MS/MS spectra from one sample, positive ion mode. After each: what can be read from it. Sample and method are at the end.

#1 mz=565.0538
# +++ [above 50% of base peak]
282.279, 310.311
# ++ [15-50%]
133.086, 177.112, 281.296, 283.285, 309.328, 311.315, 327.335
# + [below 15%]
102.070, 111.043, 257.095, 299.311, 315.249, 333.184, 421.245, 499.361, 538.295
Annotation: No annotation. Retention 8.0 min.

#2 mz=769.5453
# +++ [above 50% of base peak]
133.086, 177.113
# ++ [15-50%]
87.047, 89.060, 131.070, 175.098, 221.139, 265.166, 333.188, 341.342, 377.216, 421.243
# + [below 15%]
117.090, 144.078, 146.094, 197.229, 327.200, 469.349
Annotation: Low-mass fragments fit 89.060 C4H9O2+. Retention 8.0 min.

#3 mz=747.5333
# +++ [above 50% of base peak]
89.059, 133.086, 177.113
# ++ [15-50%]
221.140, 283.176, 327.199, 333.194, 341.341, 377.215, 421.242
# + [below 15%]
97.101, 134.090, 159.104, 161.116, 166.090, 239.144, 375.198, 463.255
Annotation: Low-mass fragments fit 97.101 C7H13+, 89.059 C4H9O2+. Retention 8.0 min.

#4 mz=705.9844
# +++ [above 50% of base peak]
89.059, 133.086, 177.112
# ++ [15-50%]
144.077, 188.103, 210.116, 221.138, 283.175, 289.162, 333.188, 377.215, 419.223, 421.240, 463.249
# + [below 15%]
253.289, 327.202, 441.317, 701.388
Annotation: Low-mass fragments fit 144.077 C5H10N3O2+, 89.059 C4H9O2+. Retention 8.0 min.

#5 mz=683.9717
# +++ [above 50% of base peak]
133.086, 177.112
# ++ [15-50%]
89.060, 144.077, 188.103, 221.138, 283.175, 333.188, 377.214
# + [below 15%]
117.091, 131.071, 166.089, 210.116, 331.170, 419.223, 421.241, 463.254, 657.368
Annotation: Low-mass fragments fit 131.071 C6H11O3+, 117.091 C6H13O2+, 89.060 C4H9O2+. Retention 8.1 min.

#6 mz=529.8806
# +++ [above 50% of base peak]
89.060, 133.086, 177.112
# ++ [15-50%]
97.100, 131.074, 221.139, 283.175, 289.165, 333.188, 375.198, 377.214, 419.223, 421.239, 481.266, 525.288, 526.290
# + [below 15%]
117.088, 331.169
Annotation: Low-mass fragments fit 97.100 C7H13+, 89.060 C4H9O2+. Retention 8.2 min.

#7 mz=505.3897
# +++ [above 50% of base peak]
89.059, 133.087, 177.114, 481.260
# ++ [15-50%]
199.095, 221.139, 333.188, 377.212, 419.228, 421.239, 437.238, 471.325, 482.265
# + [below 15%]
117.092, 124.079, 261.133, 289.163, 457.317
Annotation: Low-mass fragments fit 133.087 C6H13O3+, 89.059 C4H9O2+. Retention 8.2 min.

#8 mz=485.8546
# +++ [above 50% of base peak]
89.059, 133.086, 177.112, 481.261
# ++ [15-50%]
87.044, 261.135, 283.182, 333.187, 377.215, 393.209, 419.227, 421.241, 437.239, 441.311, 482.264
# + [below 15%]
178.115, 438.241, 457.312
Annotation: Low-mass fragments fit 89.059 C4H9O2+, 87.044 C4H7O2+. Retention 8.2 min.

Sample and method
Source: Homo sapiens
Acquired on: maXis
Preparation in this study: Skin sampled with 50% ethanol-soaked cotton swabs, extracted with 100% methanol, internal standards sulfamethizole and sulfachloropyridazine; reverse-phase C18 LC-MS, ESI positive, maXis Impact HD.
Side: Left
Treatment: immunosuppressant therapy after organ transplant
Extract: methanol 100%
Clinical group: transplant recipients, chronic illness
Material: axilla skin swab
Method: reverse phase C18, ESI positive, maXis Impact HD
Time: lab visit
Title: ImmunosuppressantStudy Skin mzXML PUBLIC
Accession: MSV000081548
